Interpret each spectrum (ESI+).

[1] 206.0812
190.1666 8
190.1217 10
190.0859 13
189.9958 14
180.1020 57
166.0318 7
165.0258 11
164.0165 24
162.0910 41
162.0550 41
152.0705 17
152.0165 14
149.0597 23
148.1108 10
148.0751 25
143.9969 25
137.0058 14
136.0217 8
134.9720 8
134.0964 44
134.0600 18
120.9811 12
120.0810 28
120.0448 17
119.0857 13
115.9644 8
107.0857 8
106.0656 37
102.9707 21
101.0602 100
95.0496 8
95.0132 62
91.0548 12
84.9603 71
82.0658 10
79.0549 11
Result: Ion formula probably C11H12NO3+. (p = 0.63). tR 632 s.
Fragment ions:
- 162.0910: C10H12NO+ loss of CO2
- 162.0550: C9H8NO2+ loss of C2H4O
- 152.0705: C8H10NO2+ loss of C3H2O
- 149.0597: C9H9O2+ loss of C2H3NO
- 148.0751: C9H10NO+ loss of C2H2O2
- 134.0964: C9H12N+ loss of C2O3
- 134.0600: C8H8NO+ loss of C3H4O2
- 120.0810: C8H10N+ loss of C3H2O3
- 120.0448: C7H6NO+ loss of C4H6O2
- 119.0857: C9H11+ loss of C2HNO3
- 107.0857: C8H11+ loss of C3HNO3
- 106.0656: C7H8N+
- 101.0602: C5H9O2+
- 95.0496: C6H7O+
- 95.0132: C5H3O2+
- 91.0548: C7H7+
- 82.0658: C5H8N+
- 79.0549: C6H7+

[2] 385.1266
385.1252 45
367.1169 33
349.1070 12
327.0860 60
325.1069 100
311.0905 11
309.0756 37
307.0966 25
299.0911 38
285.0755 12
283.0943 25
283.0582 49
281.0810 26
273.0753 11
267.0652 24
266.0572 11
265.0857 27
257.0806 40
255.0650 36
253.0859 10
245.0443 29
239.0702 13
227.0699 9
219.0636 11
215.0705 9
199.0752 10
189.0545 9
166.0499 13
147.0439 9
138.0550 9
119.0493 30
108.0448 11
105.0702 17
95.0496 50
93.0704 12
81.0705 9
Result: Reads as metal adduct ion. (p = 0.52). tR 636 s.

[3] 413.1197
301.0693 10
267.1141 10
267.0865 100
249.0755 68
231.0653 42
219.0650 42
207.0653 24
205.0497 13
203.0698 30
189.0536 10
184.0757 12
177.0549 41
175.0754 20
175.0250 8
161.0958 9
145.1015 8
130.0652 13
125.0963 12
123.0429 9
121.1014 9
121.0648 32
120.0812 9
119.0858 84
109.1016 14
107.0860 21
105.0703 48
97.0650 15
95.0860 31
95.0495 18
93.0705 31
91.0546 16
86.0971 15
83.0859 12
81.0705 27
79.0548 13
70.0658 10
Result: Candidate ion formulas, none certain: C17H21N2O10+, score 0.19. By mass alone: 161.0958 C11H13O+, 145.1015 C11H13+, 130.0652 C9H8N+, 125.0963 C8H13O+, 121.1014 C9H13+, 121.0648 C8H9O+, 120.0812 C8H10N+, 119.0858 C9H11+, 109.1016 C8H13+, 107.0860 C8H11+, 105.0703 C8H9+, 97.0650 C6H9O+, 95.0860 C7H11+, 95.0495 C6H7O+, 93.0705 C7H9+, 91.0546 C7H7+, 83.0859 C6H11+, 81.0705 C6H9+, 79.0548 C6H7+. Commonly read as 91.0546 (benzyl or tropylium), though other structures fit. tR 640 s.

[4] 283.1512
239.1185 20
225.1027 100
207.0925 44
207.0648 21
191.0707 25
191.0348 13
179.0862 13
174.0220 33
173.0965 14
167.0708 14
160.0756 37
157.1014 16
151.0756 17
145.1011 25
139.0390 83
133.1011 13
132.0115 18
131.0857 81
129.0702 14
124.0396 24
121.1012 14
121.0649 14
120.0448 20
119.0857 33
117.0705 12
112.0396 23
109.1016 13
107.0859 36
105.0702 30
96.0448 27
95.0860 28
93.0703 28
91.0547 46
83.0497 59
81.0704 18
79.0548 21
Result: By mass alone: 160.0756 C10H10NO+, 157.1014 C12H13+, 145.1011 C11H13+, 133.1011 C10H13+, 131.0857 C10H11+, 129.0702 C10H9+, 121.1012 C9H13+, 119.0857 C9H11+, 117.0705 C9H9+, 109.1016 C8H13+, 107.0859 C8H11+, 105.0702 C8H9+, 95.0860 C7H11+, 93.0703 C7H9+, 91.0547 C7H7+, 83.0497 C5H7O+, 81.0704 C6H9+, 79.0548 C6H7+. Commonly read as 91.0547 (benzyl or tropylium), though other structures fit. tR 640 s.

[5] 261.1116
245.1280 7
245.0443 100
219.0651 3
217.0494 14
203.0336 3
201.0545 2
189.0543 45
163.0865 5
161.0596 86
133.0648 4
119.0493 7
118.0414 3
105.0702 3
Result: Reads as calcium adduct ion (CaC9H21N2O4+). (p = 0.62). tR 642 s.

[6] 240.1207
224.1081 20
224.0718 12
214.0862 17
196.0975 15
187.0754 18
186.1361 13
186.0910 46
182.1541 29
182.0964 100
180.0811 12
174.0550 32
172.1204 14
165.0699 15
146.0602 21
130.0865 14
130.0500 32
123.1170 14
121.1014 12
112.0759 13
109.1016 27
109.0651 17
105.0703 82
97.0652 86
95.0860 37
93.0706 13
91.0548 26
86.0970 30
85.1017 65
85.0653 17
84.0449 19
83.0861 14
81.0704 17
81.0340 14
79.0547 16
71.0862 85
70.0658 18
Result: By mass alone: 130.0865 C6H12NO2+, 130.0500 C5H8NO3+, 112.0759 C6H10NO+, 109.1016 C8H13+, 97.0652 C6H9O+, 95.0860 C7H11+, 86.0970 C5H12N+, 85.1017 C6H13+, 85.0653 C5H9O+, 84.0449 C4H6NO+, 83.0861 C6H11+, 81.0704 C6H9+. Commonly read as 86.0970 (leucine or isoleucine immonium), 84.0449 (glutamate or glutamine fragment), though other structures fit. tR 645 s.

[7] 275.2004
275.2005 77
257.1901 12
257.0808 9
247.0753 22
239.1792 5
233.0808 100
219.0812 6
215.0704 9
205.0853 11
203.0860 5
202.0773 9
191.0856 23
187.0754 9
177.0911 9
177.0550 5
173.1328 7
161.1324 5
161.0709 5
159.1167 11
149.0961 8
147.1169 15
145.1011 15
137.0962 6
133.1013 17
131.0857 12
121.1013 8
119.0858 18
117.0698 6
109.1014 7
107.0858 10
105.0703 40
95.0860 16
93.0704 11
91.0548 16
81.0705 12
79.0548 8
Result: The ion is C18H27O2+. (p = 1.00). tR 647 s.
Fragment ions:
- 275.2005: precursor
- 257.1901: C18H25O+ loss of H2O
- 239.1792: C18H23+ loss of 2 H2O
- 177.0911: C11H13O2+ loss of C7H14
- 173.1328: C13H17+
- 161.1324: C12H17+
- 159.1167: C12H15+
- 149.0961: C10H13O+
- 147.1169: C11H15+
- 145.1011: C11H13+
- 137.0962: C9H13O+
- 133.1013: C10H13+
- 131.0857: C10H11+
- 121.1013: C9H13+
- 119.0858: C9H11+
- 117.0698: C9H9+
- 109.1014: C8H13+
- 107.0858: C8H11+
- 105.0703: C8H9+
- 95.0860: C7H11+
- 93.0704: C7H9+
- 91.0548: C7H7+
- 81.0705: C6H9+
- 79.0548: C6H7+

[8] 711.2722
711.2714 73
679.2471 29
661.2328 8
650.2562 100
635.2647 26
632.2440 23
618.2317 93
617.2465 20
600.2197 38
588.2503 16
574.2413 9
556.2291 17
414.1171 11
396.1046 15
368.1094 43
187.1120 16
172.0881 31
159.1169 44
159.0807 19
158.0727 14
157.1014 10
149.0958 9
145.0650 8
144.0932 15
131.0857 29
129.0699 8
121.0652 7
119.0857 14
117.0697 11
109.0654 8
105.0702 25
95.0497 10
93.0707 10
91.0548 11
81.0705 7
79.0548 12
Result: Candidate ion formulas, none certain: C31H43N4O15+, score 0.09. Losses from the precursor: CH4O to 679.2471. By mass alone: 159.1169 C12H15+, 157.1014 C12H13+, 149.0958 C10H13O+, 131.0857 C10H11+, 129.0699 C10H9+, 121.0652 C8H9O+, 119.0857 C9H11+, 117.0697 C9H9+, 109.0654 C7H9O+, 105.0702 C8H9+, 95.0497 C6H7O+, 91.0548 C7H7+, 81.0705 C6H9+, 79.0548 C6H7+. tR 657 s.

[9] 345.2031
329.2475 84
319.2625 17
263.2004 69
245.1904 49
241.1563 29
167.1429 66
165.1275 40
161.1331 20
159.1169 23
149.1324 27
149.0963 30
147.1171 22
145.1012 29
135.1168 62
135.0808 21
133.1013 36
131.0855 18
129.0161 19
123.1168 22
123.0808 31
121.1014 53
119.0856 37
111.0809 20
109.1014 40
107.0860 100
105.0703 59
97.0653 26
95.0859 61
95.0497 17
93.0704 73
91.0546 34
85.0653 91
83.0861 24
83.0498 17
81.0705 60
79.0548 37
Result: Ion formula probably C19H30NaO4+. This ion alone may not settle the call. (p = 0.85). tR 658 s.
Fragment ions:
- 263.2004: C17H27O2+ loss of C2H3NaO2
- 245.1904: C17H25O+
- 241.1563: C15H22NaO+
- 167.1429: C11H19O+
- 165.1275: C11H17O+
- 161.1331: C12H17+
- 159.1169: C12H15+
- 149.1324: C11H17+
- 149.0963: C10H13O+
- 147.1171: C11H15+
- 145.1012: C11H13+
- 135.1168: C10H15+
- 135.0808: C9H11O+
- 133.1013: C10H13+
- 131.0855: C10H11+
- 129.0161: C3H6NaO4+
- 123.1168: C9H15+
- 123.0808: C8H11O+
- 121.1014: C9H13+
- 119.0856: C9H11+
- 111.0809: C7H11O+
- 109.1014: C8H13+
- 107.0860: C8H11+
- 105.0703: C8H9+
- 97.0653: C6H9O+
- 95.0859: C7H11+
- 95.0497: C6H7O+
- 93.0704: C7H9+
- 91.0546: C7H7+
- 85.0653: C5H9O+
- 83.0861: C6H11+
- 83.0498: C5H7O+
- 81.0705: C6H9+
- 79.0548: C6H7+

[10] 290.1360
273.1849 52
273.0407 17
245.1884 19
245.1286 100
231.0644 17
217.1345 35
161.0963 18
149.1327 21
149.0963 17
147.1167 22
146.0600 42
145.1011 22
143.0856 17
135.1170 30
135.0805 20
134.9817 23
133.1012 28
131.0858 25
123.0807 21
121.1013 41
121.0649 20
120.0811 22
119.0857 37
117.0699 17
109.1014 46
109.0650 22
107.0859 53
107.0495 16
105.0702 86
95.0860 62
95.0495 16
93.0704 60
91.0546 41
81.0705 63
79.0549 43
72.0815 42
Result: Ion formula probably C14H21NNaO4+. This ion alone may not settle the call. (p = 0.53). tR 661 s.
Fragment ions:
- 161.0963: C11H13O+
- 149.1327: C11H17+
- 149.0963: C10H13O+
- 147.1167: C11H15+
- 146.0600: C9H8NO+
- 145.1011: C11H13+
- 143.0856: C11H11+
- 135.1170: C10H15+
- 135.0805: C9H11O+
- 133.1012: C10H13+
- 131.0858: C10H11+
- 123.0807: C8H11O+
- 121.1013: C9H13+
- 121.0649: C8H9O+
- 120.0811: C8H10N+
- 119.0857: C9H11+
- 117.0699: C9H9+
- 109.1014: C8H13+
- 109.0650: C7H9O+
- 107.0859: C8H11+
- 107.0495: C7H7O+
- 105.0702: C8H9+
- 95.0860: C7H11+
- 95.0495: C6H7O+
- 93.0704: C7H9+
- 91.0546: C7H7+
- 81.0705: C6H9+
- 79.0549: C6H7+
- 72.0815: C4H10N+

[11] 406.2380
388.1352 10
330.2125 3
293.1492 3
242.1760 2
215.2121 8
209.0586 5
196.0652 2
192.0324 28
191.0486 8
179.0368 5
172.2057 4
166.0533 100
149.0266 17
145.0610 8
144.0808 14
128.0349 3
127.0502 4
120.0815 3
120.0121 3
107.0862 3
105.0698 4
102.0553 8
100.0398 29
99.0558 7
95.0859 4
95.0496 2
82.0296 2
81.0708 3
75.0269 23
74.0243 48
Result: By mass alone: 145.0610 C5H9N2O3+, 144.0808 C10H10N+, 102.0553 C4H8NO2+, 100.0398 C4H6NO2+, 99.0558 C4H7N2O+. tR 671 s.

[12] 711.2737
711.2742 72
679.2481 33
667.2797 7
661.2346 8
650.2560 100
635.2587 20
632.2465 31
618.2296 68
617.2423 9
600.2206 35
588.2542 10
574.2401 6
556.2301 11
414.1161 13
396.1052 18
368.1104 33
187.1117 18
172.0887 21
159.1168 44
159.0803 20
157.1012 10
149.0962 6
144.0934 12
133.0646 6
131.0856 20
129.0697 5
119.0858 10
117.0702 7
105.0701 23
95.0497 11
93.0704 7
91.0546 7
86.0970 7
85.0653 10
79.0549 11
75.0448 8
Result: Losses from the precursor: CH4O to 679.2481. By mass alone: 159.1168 C12H15+, 159.0803 C11H11O+, 157.1012 C12H13+, 149.0962 C10H13O+, 133.0646 C9H9O+, 131.0856 C10H11+, 129.0697 C10H9+, 119.0858 C9H11+, 117.0702 C9H9+, 105.0701 C8H9+, 95.0497 C6H7O+, 93.0704 C7H9+, 91.0546 C7H7+, 86.0970 C5H12N+, 85.0653 C5H9O+. tR 679 s.

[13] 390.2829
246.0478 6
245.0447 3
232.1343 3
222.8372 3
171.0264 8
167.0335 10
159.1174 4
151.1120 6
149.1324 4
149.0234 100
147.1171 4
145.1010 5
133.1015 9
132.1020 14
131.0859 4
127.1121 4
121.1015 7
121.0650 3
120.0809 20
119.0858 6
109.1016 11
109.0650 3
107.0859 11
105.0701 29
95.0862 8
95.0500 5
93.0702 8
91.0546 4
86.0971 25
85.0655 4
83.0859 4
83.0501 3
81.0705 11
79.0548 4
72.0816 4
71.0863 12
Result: By mass alone: 151.1120 C10H15O+, 133.1015 C10H13+, 132.1020 C6H14NO2+, 121.1015 C9H13+, 120.0809 C8H10N+, 119.0858 C9H11+, 109.1016 C8H13+, 107.0859 C8H11+, 105.0701 C8H9+, 95.0862 C7H11+, 93.0702 C7H9+, 86.0971 C5H12N+, 81.0705 C6H9+. Commonly read as 120.0809 (phenylalanine immonium), 86.0971 (leucine or isoleucine immonium), though other structures fit. tR 690 s.

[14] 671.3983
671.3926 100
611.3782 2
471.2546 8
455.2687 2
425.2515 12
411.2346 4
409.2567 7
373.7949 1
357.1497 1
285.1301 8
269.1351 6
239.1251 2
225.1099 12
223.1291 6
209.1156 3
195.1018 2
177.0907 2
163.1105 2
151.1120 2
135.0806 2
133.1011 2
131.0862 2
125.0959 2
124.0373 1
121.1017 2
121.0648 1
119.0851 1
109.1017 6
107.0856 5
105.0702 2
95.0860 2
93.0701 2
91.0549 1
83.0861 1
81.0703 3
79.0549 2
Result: Losses from the precursor: C2H4O2 to 611.3782. By mass alone: 151.1120 C10H15O+, 135.0806 C9H11O+, 133.1011 C10H13+, 131.0862 C10H11+, 125.0959 C8H13O+, 121.1017 C9H13+, 121.0648 C8H9O+, 109.1017 C8H13+, 107.0856 C8H11+, 105.0702 C8H9+, 95.0860 C7H11+, 93.0701 C7H9+, 83.0861 C6H11+, 81.0703 C6H9+. tR 700 s.

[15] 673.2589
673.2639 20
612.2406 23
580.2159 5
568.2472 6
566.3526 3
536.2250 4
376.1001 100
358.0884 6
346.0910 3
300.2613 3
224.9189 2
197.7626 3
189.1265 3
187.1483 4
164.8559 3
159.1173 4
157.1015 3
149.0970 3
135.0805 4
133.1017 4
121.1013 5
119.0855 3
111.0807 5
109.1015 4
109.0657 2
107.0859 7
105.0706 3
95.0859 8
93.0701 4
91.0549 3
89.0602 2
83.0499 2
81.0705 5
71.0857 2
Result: By mass alone: 107.0859 C8H11+, 95.0859 C7H11+, 81.0705 C6H9+. tR 708 s.

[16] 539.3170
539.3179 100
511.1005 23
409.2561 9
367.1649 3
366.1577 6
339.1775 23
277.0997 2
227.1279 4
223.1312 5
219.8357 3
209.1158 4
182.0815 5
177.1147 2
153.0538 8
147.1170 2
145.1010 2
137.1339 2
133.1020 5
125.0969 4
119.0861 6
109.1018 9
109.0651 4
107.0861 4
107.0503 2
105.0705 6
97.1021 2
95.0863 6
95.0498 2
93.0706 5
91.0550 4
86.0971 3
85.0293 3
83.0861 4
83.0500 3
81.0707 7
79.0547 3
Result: By mass alone: 147.1170 C11H15+, 145.1010 C11H13+, 119.0861 C9H11+, 109.1018 C8H13+, 109.0651 C7H9O+, 107.0861 C8H11+, 105.0705 C8H9+, 83.0861 C6H11+, 79.0547 C6H7+. tR 711 s.

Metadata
Instrument: Q Exactive
Study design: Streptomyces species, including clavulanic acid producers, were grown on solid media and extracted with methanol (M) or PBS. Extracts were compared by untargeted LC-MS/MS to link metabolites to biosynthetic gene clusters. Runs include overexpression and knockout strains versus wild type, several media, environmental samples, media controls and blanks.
Extract: methanol
Run type: medium control
Medium: YMS
Dataset: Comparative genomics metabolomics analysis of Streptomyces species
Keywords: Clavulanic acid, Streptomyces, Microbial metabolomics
